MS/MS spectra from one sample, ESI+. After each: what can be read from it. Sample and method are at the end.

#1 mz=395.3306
- >50%: 335.2556
- 10-50%: 107.0862 [C8H11+] / 395.3310 [precursor] / 177.1646 [C13H21+] / 109.1019 [C8H13+] / 95.0863 [C7H11+] / 187.1488 [C14H19+] / 189.1644 [C14H21+] / 81.0708 [C6H9+] / 121.1019 [C9H13+] / 163.1487 [C12H19+] / 145.1016 [C11H13+] / 147.1172 [C11H15+] / 191.1793 [C14H23+] / 149.1329 [C11H17+] / 205.1592 [C14H21O+] / 161.1333 [C12H17+] / 201.1644 [C15H21+]
Annotation: Ion formula probably C28H43O+. tR 5.1 min.
Possible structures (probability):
1alpha-hydroxyvitamin D2, C=C1C(=CC=C2CCCC3(C)C2CCC3C(C)C=CC(C)C(C)C)CC(O)CC1O as [M+H-H2O]+ 0.25
ergosta-5,7,22,24(28)-tetraen-3beta-ol, C=C(C=CC(C)C1CCC2C3=CC=C4CC(O)CCC4(C)C3CCC21C)C(C)C as [M+H]+ 0.07
C=C(C=CC(C)C1CCC2C3=CC=C4CCCCC4(C)C3CCC21C)C(C)CO as [M+H]+ 0.03
none of these 0.65

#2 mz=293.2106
- >50%: 293.2102 [precursor] / 168.1021
- 10-50%: 108.0810 / 95.0859 [C7H11+] / 81.0705 [C6H9+] / 219.1745 [C15H23O+ (C3H6O2 lost)] / 93.0702 [C7H9+]
- <10%: 109.1017 [C8H13+] / 57.0705 [C4H9+] / 67.0548 [C5H7+] / 151.1117 [C10H15O+] / 69.0706 [C5H9+] / 275.2010 [C18H27O2+ (H2O lost)] / 95.0496 [C6H7O+] / 83.0861 [C6H11+] / 121.1017 [C9H13+] / 107.0858 [C8H11+] / 149.0960 [C10H13O+]
Annotation: The ion is C18H29O3+. tR 5.1 min.

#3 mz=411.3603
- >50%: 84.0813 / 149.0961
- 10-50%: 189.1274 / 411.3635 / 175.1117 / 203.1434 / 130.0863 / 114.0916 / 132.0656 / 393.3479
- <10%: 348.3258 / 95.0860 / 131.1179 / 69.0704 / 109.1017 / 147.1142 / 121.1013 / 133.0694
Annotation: By mass alone: 149.0961 C10H13O+, 132.0656 C5H10NO3+, 131.1179 C6H15N2O+, 130.0863 C6H12NO2+, 121.1013 C9H13+, 114.0916 C6H12NO+, 109.1017 C8H13+, 95.0860 C7H11+, 84.0813 C5H10N+, 69.0704 C5H9+. Commonly read as 84.0813 (lysine or pipecolate immonium), though other structures fit. tR 5.2 min.

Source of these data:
Sample origin: Homo sapiens
Instrument: Q Exactive
Time: visit T3
Clinical group: rheumatoid arthritis
Material: feces
Treatment: anti-inflammatory diet
Extract: methanol-water (1:1)
Method: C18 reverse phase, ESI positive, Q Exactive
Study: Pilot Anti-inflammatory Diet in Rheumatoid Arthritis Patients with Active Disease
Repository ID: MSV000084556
